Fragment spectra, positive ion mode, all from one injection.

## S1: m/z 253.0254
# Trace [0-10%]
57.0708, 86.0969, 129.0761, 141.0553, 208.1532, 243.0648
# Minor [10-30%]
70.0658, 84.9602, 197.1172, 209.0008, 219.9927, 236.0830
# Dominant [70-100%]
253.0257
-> Likely Asulam, COC(=O)NS(=O)(=O)c1ccc(N)cc1 (C8H10N2O4S, [M+Na]+). Likely class: Benzene and substituted derivatives. This ion alone may not settle the call. It comes off at 0.9 min.

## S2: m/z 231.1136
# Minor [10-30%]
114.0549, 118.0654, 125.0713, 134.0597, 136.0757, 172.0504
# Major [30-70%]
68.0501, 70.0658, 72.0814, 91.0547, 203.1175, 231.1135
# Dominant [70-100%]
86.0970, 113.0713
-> Peaks explained: 203.1175 C12H15N2O+, 113.0713 C5H9N2O+, 91.0547 C7H7+, 70.0658 C4H8N+. C13H15N2O2+; most likely C13H14N2O2 as [M+H]+. No structure assigned. It comes off at 0.8 min.

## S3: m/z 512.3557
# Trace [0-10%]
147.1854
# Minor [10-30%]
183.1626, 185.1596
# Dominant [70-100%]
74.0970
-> By mass alone: 74.0970 C4H12N+. Tentative formulas, best first: C26H51NNaO7+ 0.17. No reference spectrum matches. It comes off at 1.2 min.

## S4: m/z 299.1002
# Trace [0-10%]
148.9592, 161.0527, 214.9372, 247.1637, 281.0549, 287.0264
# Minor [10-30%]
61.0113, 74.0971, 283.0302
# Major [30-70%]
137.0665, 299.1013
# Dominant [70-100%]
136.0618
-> Best ion formula, uncertain: C14H16N2NaO4+. This ion alone may not settle the call. It comes off at 0.9 min.

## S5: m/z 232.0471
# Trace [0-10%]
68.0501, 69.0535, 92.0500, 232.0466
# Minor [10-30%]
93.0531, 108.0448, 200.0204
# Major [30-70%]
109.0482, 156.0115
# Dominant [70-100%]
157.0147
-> Mass differences fit CH4O to 200.0204, C2H5NO2 to 157.0147. The ion is C8H11N2O4S+. The selected precursor is its M+1 isotope peak. It comes off at 1.2 min.

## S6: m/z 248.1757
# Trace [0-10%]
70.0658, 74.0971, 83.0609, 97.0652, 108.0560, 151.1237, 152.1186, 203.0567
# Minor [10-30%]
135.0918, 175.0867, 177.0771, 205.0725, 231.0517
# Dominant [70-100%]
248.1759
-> By mass alone: 152.1186 C8H14N3+, 151.1237 C9H15N2+, 135.0918 C8H11N2+, 108.0560 C5H6N3+, 97.0652 C6H9O+, 83.0609 C4H7N2+. No formula scored well. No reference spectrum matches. It comes off at 1.3 min.

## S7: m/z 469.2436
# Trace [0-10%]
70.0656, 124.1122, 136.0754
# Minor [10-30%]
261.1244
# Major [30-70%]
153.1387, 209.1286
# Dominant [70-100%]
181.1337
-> By mass alone: 153.1387 C9H17N2+, 124.1122 C8H14N+, 70.0656 C4H8N+. No formula scored well. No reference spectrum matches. It comes off at 1.1 min.

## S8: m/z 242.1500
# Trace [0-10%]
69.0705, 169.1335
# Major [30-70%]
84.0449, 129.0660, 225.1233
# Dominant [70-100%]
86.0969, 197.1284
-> Mass differences fit NH3 to 225.1233, CH3NO to 197.1284. Assigned ions: 197.1284 C10H17N2O2+, 86.0969 C5H12N+. Tentatively CC(C)CC1NC(=O)C(CCC(N)=O)NC1=O or a related isomer (C11H19N3O3, [M+H]+). Likely class: Carboxylic acids and derivatives. It comes off at 0.9 min.
Structure candidates for C11H19N3O3 [M+H]+, most likely first: CC(C)CC1NC(=O)C(CCC(N)=O)NC1=O 0.64; 3-(5-butan-2-yl-3,6-dioxopiperazin-2-yl)propanamide, CCC(C)C1NC(=O)C(CCC(N)=O)NC1=O (in silico) 0.03; not listed 0.33

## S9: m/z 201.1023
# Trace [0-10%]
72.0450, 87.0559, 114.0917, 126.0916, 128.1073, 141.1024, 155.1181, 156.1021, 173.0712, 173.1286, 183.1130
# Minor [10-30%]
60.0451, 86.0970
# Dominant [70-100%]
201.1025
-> Mass differences fit C2H4 to 173.0712. Peaks explained: 173.0712 C10H9N2O+, 60.0451 C2H6NO+. Best ion formula, uncertain: C12H13N2O+. It comes off at 0.9 min.

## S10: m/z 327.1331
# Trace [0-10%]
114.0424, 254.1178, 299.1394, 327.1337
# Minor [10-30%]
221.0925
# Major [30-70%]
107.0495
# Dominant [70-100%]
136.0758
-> Likely O=C1NC(Cc2ccc(O)cc2)C(=O)NC1Cc1ccc(O)cc1 or a close isomer (C18H18N2O4, [M+H]+). Likely class: Carboxylic acids and derivatives. It comes off at 1.2 min.
Structure candidates for C18H18N2O4 [M+H]+, most likely first: O=C1NC(Cc2ccc(O)cc2)C(=O)NC1Cc1ccc(O)cc1 0.78; not listed 0.22

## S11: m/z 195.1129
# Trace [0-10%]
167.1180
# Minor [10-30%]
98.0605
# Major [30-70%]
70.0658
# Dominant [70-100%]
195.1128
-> Fragment formulas: 167.1180 C9H15N2O+, 98.0605 C5H8NO+, 70.0658 C4H8N+. Likely O=C1C2CCCN2C(=O)C2CCCN12 or a close isomer (C10H14N2O2, [M+H]+). It comes off at 0.9 min.
Structure candidates for C10H14N2O2 [M+H]+, most likely first: O=C1C2CCCN2C(=O)C2CCCN12 0.74; not listed 0.26

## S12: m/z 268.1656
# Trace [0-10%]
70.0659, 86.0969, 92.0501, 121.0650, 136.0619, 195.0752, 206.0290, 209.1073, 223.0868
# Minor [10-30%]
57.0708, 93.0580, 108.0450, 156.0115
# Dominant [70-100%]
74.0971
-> Best ion formula, uncertain: C13H22N3O3+. This ion alone may not settle the call. It comes off at 1.2 min.

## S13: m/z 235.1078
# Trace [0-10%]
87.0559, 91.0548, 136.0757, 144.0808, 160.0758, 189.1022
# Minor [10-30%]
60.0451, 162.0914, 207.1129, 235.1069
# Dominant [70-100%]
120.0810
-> Mass differences fit CO to 207.1129. Tentatively CYCLO(-PHE-SER), O=C1NC(Cc2ccccc2)C(=O)NC1CO or a related isomer (C12H14N2O3, [M+H]+). Likely class: Carboxylic acids and derivatives. It comes off at 0.9 min.
Structure candidates, most likely first: CYCLO(-PHE-SER), O=C1NC(Cc2ccccc2)C(=O)NC1CO as [M+H]+ 0.62; Ser-phe, NC(CO)C(=O)NC(Cc1ccccc1)C(=O)O as [M+H-H2O]+ 0.06; not listed 0.32

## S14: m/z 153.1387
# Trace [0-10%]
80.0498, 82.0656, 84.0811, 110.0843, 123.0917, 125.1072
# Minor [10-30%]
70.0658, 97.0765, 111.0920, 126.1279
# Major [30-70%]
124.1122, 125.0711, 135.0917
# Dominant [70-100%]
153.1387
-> Mass differences fit HCN to 126.1279, C2H4 to 125.1072, C3H6 to 111.0920, C4H8 to 97.0765. The ion is C9H17N2+. It comes off at 1.2 min.

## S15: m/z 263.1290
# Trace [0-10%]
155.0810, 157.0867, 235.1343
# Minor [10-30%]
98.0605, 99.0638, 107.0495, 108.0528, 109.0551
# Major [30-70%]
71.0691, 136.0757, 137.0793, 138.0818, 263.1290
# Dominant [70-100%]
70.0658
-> By mass alone: 157.0867 C8H13O3+, 107.0495 C7H7O+, 98.0605 C5H8NO+. No formula scored well. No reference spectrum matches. It comes off at 1.0 min.

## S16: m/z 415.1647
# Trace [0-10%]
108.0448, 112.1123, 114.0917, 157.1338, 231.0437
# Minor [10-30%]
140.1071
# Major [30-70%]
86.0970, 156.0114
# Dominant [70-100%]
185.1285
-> Main product ions: 185.1285 C9H17N2O2+, 156.0114 C6H6NO2S+. C17H27N4O6S+; most likely C17H26N4O6S as [M+H]+. No structure assigned. Likely class: Carboxylic acids and derivatives. It comes off at 1.2 min.

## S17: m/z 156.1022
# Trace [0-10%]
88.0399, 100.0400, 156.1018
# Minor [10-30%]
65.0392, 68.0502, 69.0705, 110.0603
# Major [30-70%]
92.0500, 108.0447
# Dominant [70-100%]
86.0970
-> Mass differences fit C2H6O to 110.0603, C3H9NO2 to 65.0392. Main product ions: 108.0447 C6H6NO+, 92.0500 C6H6N+, 86.0970 C5H12N+. C8H14NO2+; most likely C8H13NO2 as [M+H]+. No structure assigned. It comes off at 1.3 min.

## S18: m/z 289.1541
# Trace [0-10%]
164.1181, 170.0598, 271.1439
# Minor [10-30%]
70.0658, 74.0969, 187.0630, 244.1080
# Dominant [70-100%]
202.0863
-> Tentative formulas, best first: C16H21N2O3+ 0.66. Top candidate: [M+H]+ of C16H20N2O3. Assuming C16H21N2O3+: peaks explained: 271.1439 C16H19N2O2+, 202.0863 C12H12NO2+, 74.0969 C4H12N+, 70.0658 C4H8N+. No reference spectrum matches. It comes off at 0.9 min.

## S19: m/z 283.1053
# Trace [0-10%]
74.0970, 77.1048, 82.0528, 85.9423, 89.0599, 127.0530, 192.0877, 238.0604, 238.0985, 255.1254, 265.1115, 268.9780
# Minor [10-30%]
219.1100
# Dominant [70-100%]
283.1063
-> The ion is C14H16N2NaO3+. This ion alone may not settle the call. It comes off at 1.0 min.

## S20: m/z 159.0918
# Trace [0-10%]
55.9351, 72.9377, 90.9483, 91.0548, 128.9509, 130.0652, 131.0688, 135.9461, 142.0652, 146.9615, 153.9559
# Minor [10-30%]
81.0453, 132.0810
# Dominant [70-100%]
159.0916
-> Mass differences fit NH3 to 142.0652, HCN to 132.0810, C6H6 to 81.0453. Main product ions: 142.0652 C10H8N+, 132.0810 C9H10N+, 130.0652 C9H8N+, 91.0548 C7H7+, 81.0453 C4H5N2+. C10H11N2+; most likely C10H10N2 as [M+H]+. No structure assigned. It comes off at 0.8 min.

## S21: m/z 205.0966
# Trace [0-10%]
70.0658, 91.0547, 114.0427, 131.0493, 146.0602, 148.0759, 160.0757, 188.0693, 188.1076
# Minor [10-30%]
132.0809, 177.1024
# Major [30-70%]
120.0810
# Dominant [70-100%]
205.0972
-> Mass differences fit CO to 177.1024. Tentatively O=C1CNC(=O)C(Cc2ccccc2)N1 or a related isomer (C11H12N2O2, [M+H]+). Likely class: Carboxylic acids and derivatives. It comes off at 1.1 min.
Structure candidates for C11H12N2O2 [M+H]+, most likely first: O=C1CNC(=O)C(Cc2ccccc2)N1 0.57; not listed 0.43

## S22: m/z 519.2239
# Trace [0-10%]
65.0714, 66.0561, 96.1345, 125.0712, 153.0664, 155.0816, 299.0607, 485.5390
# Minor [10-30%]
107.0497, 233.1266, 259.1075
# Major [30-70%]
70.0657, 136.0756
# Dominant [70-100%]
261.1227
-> C28H31N4O6+; most likely C28H30N4O6 as [M+H]+. No structure assigned. Likely class: Carboxylic acids and derivatives. It comes off at 1.0 min.

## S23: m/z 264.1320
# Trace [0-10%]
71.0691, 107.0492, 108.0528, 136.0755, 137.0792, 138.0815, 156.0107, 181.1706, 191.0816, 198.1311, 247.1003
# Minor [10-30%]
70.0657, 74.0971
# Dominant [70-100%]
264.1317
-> Tentatively CC(C)CC1NC(=O)C(CCC(N)=O)NC1=O or a related isomer (C11H19N3O3, [M+Na]+). Likely class: Carboxylic acids and derivatives. This ion alone may not settle the call. It comes off at 0.9 min.

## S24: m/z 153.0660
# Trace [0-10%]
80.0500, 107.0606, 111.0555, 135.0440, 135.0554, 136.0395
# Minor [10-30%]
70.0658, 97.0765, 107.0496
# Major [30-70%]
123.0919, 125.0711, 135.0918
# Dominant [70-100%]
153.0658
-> Mass differences fit CO to 125.0711. Main product ions: 125.0711 C6H9N2O+, 97.0765 C5H9N2+. The ion is C7H9N2O2+. It comes off at 0.9 min.

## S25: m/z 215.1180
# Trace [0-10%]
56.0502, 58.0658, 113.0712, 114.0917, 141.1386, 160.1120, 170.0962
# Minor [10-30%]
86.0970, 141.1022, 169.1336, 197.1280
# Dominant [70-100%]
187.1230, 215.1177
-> Mass differences fit CO to 187.1230. The ion is C13H15N2O+. A better scan would help confirm this. It comes off at 1.0 min.

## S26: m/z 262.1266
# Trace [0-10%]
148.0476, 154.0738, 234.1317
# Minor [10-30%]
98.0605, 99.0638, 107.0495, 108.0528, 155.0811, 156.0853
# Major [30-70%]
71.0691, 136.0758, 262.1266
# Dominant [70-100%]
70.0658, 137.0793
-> [M+H]+ of C14H16N2O3: cyclo(tyrosyl-prolyl), O=C1NC(Cc2ccc(O)cc2)C(=O)N2CCCC12, or an isomer much like it. Likely class: Carboxylic acids and derivatives. The selected precursor is its M+1 isotope peak. It comes off at 1.0 min.

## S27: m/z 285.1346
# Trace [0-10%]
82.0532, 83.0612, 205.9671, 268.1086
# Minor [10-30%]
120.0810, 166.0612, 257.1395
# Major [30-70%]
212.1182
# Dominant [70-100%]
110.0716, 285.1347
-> Mass differences fit CO to 257.1395. Likely CYCLO(-HIS-PHE), O=C1NC(Cc2cnc[nH]2)C(=O)NC1Cc1ccccc1 or a close isomer (C15H16N4O2, [M+H]+). Likely class: Carboxylic acids and derivatives. It comes off at 0.8 min.
Structure candidates, most likely first: CYCLO(-HIS-PHE), O=C1NC(Cc2cnc[nH]2)C(=O)NC1Cc1ccccc1 as [M+H]+ 0.71; Phe-his, NC(Cc1ccccc1)C(=O)NC(Cc1cnc[nH]1)C(=O)O as [M+H-H2O]+ 0.09; not listed 0.20

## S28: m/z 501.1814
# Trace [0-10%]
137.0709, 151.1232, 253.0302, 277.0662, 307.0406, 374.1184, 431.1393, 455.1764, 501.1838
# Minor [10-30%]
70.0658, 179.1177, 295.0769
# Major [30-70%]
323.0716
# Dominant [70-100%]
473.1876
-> Mass differences fit CO to 473.1876. By mass alone: 151.1232 C9H15N2+, 137.0709 C7H9N2O+. No formula scored well. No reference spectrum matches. It comes off at 1.1 min.

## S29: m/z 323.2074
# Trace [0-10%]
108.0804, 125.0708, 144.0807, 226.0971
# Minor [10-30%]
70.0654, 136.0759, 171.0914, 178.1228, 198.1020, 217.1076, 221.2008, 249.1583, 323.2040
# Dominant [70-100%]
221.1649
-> Best ion formula, uncertain: C16H27N4O3+. It comes off at 1.3 min.

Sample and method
Organism: Bacillus subtilis
This injection: treatment: asulam
Title: ChemProp2-Xenobiotic Metabolism
